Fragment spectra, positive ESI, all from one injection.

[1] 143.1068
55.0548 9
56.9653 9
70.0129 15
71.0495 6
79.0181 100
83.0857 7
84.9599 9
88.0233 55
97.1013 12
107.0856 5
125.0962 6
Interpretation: Likely formula C8H14O2 ([M+H]+, ion C8H15O2+). Much of the strong signal is not assigned to this ion. Retention 3.0 min.

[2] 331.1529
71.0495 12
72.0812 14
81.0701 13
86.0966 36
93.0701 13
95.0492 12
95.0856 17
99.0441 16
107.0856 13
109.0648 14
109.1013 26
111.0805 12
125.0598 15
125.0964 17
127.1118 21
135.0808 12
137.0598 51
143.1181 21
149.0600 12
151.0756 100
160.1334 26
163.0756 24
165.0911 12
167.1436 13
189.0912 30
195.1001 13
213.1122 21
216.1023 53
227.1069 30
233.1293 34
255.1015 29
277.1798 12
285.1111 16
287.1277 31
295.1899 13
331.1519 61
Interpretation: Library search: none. No confident formula. Losses from the precursor: C2H6O to 285.1111. By mass alone: 109.1013 C8H13+, 107.0856 C8H11+, 95.0856 C7H11+, 93.0701 C7H9+, 86.0966 C5H12N+, 81.0701 C6H9+, 72.0812 C4H10N+, 71.0495 C4H7O+. Often a marker: 86.0966 (leucine or isoleucine immonium); isomers are possible. Retention 3.0 min.

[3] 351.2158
81.0700 1 C6H9+
83.0493 1 C5H7O+
85.0650 1 C5H9O+
93.0700 1 C7H9+
95.0494 1 C6H7O+
95.0857 1 C7H11+
97.0648 1 C6H9O+
99.0443 2 C5H7O2+
101.0598 1 C5H9O2+
107.0857 1 C8H11+
109.0650 4 C7H9O+
111.0805 1 C7H11O+
119.0856 1 C9H11+
121.1011 1
123.0806 1
125.0599 1 C7H9O2+
125.0962 2
127.0755 2 C7H11O2+
135.0807 1 C9H11O+
139.0751 1 C8H11O2+
145.1011 1 C11H13+
149.0960 1 C10H13O+
153.0910 1 C9H13O2+
163.1113 1 C11H15O+
165.0911 1 C10H13O2+
167.1065 1 C10H15O2+
183.1019 1 C10H15O3+
189.1122 1 C9H17O4+
235.0944 10
251.1256 4
277.1047 1
293.1366 3
315.1992 1
333.1677 1
333.2047 3 C20H29O4+ (loss of H2O)
351.2149 100 precursor
Interpretation: Composition C20H31O5+; not identified further. This scan alone may not settle the call. (p = 0.95). Retention 3.0 min.

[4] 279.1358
79.0545 4 C6H7+
81.0701 5 C6H9+
91.0542 4 C7H7+
93.0700 4 C7H9+
95.0857 4 C7H11+
105.0699 4 C8H9+
107.0492 13 C7H7O+
107.0856 4 C8H11+
109.0286 4 C6H5O2+
109.0650 5 C7H9O+
115.0543 4 C9H7+
116.0622 6
117.0700 11 C9H9+
120.0811 5
123.0441 6 C7H7O2+
129.0698 6 C10H9+
131.0493 8 C9H7O+
132.0574 4
133.0649 4 C9H9O+
135.0805 11 C9H11O+
145.0650 6 C10H9O+
149.0236 5
151.1120 3
157.1013 4 C12H13+
199.0753 9 C13H11O2+ (loss of C6H8)
211.0756 70 C14H11O2+ (loss of C5H8)
223.0759 7 C15H11O2+ (loss of C4H8)
225.0913 62 C15H13O2+ (loss of C4H6)
226.0948 4
232.1698 31
233.1731 12
237.0912 64 C16H13O2+ (loss of C3H6)
238.0961 6
251.1068 4 C17H15O2+ (loss of C2H4)
261.1506 4
279.1369 100 precursor
Interpretation: Tentatively Oc1ccc2cc1Oc1ccc(cc1)CCC=CC=CC2 or a related isomer (C19H18O2, [M+H]+). (p = 0.51). Retention 3.1 min.
Ranked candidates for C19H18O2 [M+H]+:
Oc1ccc2cc1Oc1ccc(cc1)CCC=CC=CC2, p=0.41
Oc1ccc2cc1-c1cc(ccc1O)CCC=CC=CC2, p=0.03
none of these, p=0.56

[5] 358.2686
55.0548 5 C4H7+
72.0811 100 C4H10N+
86.0966 38 C5H12N+
95.0856 5 C7H11+
97.0648 4 C6H9O+
99.0441 18 C5H7O2+
109.0648 4 C7H9O+
111.0806 13 C7H11O+
123.0805 5
125.0962 5
127.0754 5 C7H11O2+
153.0910 4 C9H13O2+
157.0865 7 C8H13O3+
160.1334 65 C8H18NO2+
171.1494 81 C9H19N2O+
183.1016 5 C10H15O3+
199.1443 31 C10H19N2O2+
259.2016 7 C13H27N2O3+ (loss of C5H9NO)
305.1741 7
323.1852 7
Interpretation: Likely formula C18H35N3O4 ([M+H]+, ion C18H36N3O4+). This scan alone may not settle the call. (p = 0.81). Retention 3.1 min.
Ranked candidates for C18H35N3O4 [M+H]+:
CCOC(=O)C(CC(C)C)NC(=O)C(NC(=O)C(N)C(C)C)C(C)C (in silico), p=0.15
CCOC(=O)C(NC(=O)C(NC(=O)C(N)C(C)C)C(C)C)C(C)CC (in silico), p=0.03
none of these, p=0.82

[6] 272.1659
67.0547 4 C5H7+
71.0495 7 C4H7O+
79.0545 4 C6H7+
81.0702 6 C6H9+
83.0494 4 C5H7O+
91.0543 8 C7H7+
93.0700 6 C7H9+
95.0857 7 C7H11+
99.0442 26 C5H7O2+
99.0805 5 C6H11O+
101.0599 4 C5H9O2+
105.0699 5 C8H9+
106.0652 4 C7H8N+
107.0856 23 C8H11+
108.0809 8 C7H10N+
109.0648 6 C7H9O+
109.1013 9 C8H13+
119.0857 4 C9H11+
120.0808 11 C8H10N+
121.1011 5
123.0805 7
127.0754 11 C7H11O2+
131.0494 6 C9H7O+
135.1043 9 C9H13N+•
139.0754 11 C8H11O2+
141.0910 6 C8H13O2+
149.0966 6 C10H13O+
151.0757 6 C9H11O2+
169.0862 15
169.1015 12 C13H13+
209.1541 5
219.1385 13 C14H19O2+ (loss of C3H3N)
226.1595 10 C16H20N+ (loss of CH2O2)
237.1487 42
255.1223 13
272.1646 100 precursor
Interpretation: Likely formula C17H21NO2 ([M+H]+, ion C17H22NO2+). (p = 0.71). Retention 3.1 min.

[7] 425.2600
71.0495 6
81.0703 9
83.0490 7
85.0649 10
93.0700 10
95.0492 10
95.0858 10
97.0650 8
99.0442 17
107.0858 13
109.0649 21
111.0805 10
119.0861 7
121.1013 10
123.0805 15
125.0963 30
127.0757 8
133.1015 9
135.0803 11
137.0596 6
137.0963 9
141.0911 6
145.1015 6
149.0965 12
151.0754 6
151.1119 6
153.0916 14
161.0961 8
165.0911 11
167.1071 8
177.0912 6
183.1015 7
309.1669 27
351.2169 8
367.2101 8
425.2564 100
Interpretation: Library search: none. No confident formula. By mass alone: 145.1015 C11H13+, 119.0861 C9H11+, 107.0858 C8H11+, 95.0858 C7H11+, 93.0700 C7H9+, 81.0703 C6H9+, 71.0495 C4H7O+. Retention 3.1 min.

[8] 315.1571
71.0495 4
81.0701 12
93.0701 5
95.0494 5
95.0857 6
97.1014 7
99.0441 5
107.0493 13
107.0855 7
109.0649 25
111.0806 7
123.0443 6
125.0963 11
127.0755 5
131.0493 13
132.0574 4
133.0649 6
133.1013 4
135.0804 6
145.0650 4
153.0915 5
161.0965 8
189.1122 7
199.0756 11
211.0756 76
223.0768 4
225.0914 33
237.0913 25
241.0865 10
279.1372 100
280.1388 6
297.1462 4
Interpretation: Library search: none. No confident formula. Losses from the precursor: 2 H2O to 279.1372. By mass alone: 107.0855 C8H11+, 97.1014 C7H13+, 95.0857 C7H11+, 93.0701 C7H9+, 81.0701 C6H9+. Retention 3.1 min.

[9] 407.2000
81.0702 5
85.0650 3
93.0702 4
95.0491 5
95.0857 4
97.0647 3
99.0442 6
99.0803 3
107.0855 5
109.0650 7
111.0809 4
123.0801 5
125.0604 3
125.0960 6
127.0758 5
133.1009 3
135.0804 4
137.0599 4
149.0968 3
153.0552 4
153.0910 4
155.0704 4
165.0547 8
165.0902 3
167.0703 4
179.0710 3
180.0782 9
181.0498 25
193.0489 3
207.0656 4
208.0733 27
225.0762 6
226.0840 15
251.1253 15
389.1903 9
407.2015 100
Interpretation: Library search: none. No confident formula. Losses from the precursor: H2O to 389.1903. By mass alone: 153.0552 C8H9O3+, 149.0968 C10H13O+, 125.0604 C7H9O2+, 111.0809 C7H11O+, 107.0855 C8H11+, 95.0857 C7H11+, 93.0702 C7H9+, 81.0702 C6H9+. Retention 3.1 min.

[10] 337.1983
71.0495 3 C4H7O+
81.0702 3 C6H9+
83.0497 2 C5H7O+
85.0651 3 C5H9O+
93.0701 3 C7H9+
95.0493 3 C6H7O+
95.0857 4 C7H11+
97.0650 2 C6H9O+
99.0443 6 C5H7O2+
105.0702 3 C8H9+
107.0857 4 C8H11+
109.0650 6 C7H9O+
109.1012 3 C8H13+
111.0807 4 C7H11O+
119.0855 3 C9H11+
121.1010 3
123.0806 5
125.0599 3 C7H9O2+
125.0962 4
127.0755 2 C7H11O2+
127.1119 2 C8H15O+
131.0857 2 C10H11+
133.1016 4
135.0805 3 C9H11O+
145.1014 3 C11H13+
149.0963 4 C10H13O+
151.0755 3 C9H11O2+
153.0915 3 C9H13O2+
161.0964 2 C11H13O+
165.0918 3 C10H13O2+
167.1069 2 C10H15O2+
175.1120 2 C12H15O+
301.1791 3
319.1522 2
319.1893 5 C17H28NaO4+ (loss of H2O)
337.1984 100 precursor
Interpretation: Likely formula C17H30O5 ([M+Na]+, ion C17H30NaO5+). This ion alone may not settle the call. (p = 0.74). Retention 3.1 min.

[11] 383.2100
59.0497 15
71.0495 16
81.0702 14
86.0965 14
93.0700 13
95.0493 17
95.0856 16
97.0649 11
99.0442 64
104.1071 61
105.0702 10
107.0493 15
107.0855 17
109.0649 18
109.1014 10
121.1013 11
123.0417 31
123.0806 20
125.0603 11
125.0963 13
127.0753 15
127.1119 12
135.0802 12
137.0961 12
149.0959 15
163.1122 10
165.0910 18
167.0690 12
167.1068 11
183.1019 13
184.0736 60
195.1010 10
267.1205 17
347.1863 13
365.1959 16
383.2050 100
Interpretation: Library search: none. Candidate ion formulas, none certain: C21H27N4O3+, score 0.09. By mass alone: 125.0603 C7H9O2+, 109.1014 C8H13+, 107.0855 C8H11+, 105.0702 C8H9+, 104.1071 C5H14NO+, 95.0856 C7H11+, 93.0700 C7H9+, 86.0965 C5H12N+, 81.0702 C6H9+, 59.0497 C3H7O+. Often a marker: 104.1071 (choline); isomers are possible. Retention 3.1 min.

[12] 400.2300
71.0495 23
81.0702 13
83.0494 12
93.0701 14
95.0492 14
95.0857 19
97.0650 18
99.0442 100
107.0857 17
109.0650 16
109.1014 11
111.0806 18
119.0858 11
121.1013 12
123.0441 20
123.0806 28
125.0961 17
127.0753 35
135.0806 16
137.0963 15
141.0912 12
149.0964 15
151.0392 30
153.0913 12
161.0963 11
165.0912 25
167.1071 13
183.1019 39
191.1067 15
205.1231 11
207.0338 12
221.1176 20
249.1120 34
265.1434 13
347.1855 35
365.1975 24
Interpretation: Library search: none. No confident formula. By mass alone: 119.0858 C9H11+, 109.1014 C8H13+, 107.0857 C8H11+, 95.0857 C7H11+, 93.0701 C7H9+, 81.0702 C6H9+, 71.0495 C4H7O+. Retention 3.1 min.

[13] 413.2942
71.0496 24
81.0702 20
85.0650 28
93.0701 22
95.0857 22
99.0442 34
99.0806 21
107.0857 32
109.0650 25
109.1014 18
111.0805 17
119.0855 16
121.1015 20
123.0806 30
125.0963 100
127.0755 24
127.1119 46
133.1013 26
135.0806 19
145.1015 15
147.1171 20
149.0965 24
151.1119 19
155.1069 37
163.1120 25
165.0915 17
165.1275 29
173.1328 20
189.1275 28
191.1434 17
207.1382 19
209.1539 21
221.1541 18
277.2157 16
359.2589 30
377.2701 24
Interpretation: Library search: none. No confident formula. By mass alone: 173.1328 C13H17+, 147.1171 C11H15+, 145.1015 C11H13+, 119.0855 C9H11+, 109.1014 C8H13+, 107.0857 C8H11+, 95.0857 C7H11+, 93.0701 C7H9+, 81.0702 C6H9+, 71.0496 C4H7O+. Retention 3.1 min.

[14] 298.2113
93.0700 4 C7H9+
99.0442 7 C5H7O2+
107.0492 14 C7H7O+
109.0649 5 C7H9O+
114.0663 100 C4H8N3O+
139.1120 7 C9H15O+
185.1537 4 C11H21O2+
206.1656 5 C12H20N3+ (loss of C3H8O3)
234.1604 7 C13H20N3O+ (loss of C2H8O2)
252.1708 47 C13H22N3O2+ (loss of C2H6O)
298.2122 20 precursor
Interpretation: Likely formula C15H27N3O3 ([M+H]+, ion C15H28N3O3+). This scan alone may not settle the call. (p = 0.70). Retention 3.2 min.

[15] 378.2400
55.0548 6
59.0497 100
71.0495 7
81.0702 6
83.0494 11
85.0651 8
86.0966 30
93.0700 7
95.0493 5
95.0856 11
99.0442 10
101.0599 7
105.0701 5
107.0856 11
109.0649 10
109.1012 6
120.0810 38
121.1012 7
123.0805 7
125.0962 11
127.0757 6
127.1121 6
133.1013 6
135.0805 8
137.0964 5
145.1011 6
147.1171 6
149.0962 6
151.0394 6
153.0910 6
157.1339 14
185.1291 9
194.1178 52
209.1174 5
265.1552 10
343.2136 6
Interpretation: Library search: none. Candidate ion formulas, none certain: C18H37NO5P+, score 0.29; C20H32N3O4+, score 0.11. By mass alone: 147.1171 C11H15+, 145.1011 C11H13+, 120.0810 C8H10N+, 109.1012 C8H13+, 107.0856 C8H11+, 105.0701 C8H9+, 95.0856 C7H11+, 93.0700 C7H9+, 86.0966 C5H12N+, 81.0702 C6H9+, 59.0497 C3H7O+, 55.0548 C4H7+. Often a marker: 120.0810 (phenylalanine immonium), 86.0966 (leucine or isoleucine immonium); isomers are possible. Retention 3.2 min.

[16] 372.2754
71.0495 37 C4H7O+
81.0702 31 C6H9+
83.0493 27 C5H7O+
93.0699 27 C7H9+
95.0494 28 C6H7O+
95.0856 41 C7H11+
99.0441 94 C5H7O2+
107.0857 46 C8H11+
109.0649 48 C7H9O+
109.1014 35 C8H13+
111.0805 30 C7H11O+
119.0858 31 C9H11+
121.1013 27
123.0804 43
125.0600 31 C7H9O2+
125.0963 50
127.0754 41 C7H11O2+
133.1011 33
135.0805 34 C9H11O+
137.0599 28 C8H9O2+
137.0960 30 C9H13O+
141.0914 29 C8H13O2+
143.1068 43 C8H15O2+
147.1171 42 C11H15+
149.0962 29 C10H13O+
153.0908 34 C9H13O2+
155.1065 29 C9H15O2+
165.0909 30 C10H13O2+
167.1068 39 C10H15O2+
183.1015 35 C10H15O3+
273.1844 66 C18H25O2+ (loss of C2H13NO3)
285.1121 36
291.1953 100 C18H27O3+ (loss of C2H11NO2)
319.1907 36
337.1639 27
337.2012 32
Interpretation: Composition C20H38NO5+; not identified further. This scan alone may not settle the call. (p = 0.91). Retention 3.2 min.

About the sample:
Species: Homo sapiens
MS platform: Q Exactive
Extract: ethanol-water (9:1)
Method: C18 positive ESI, Q Exactive
Material: vagina
Clinical group: healthy
Title: Amerindians UrbanizationGradient
Tags: feces, urine, skin, urban
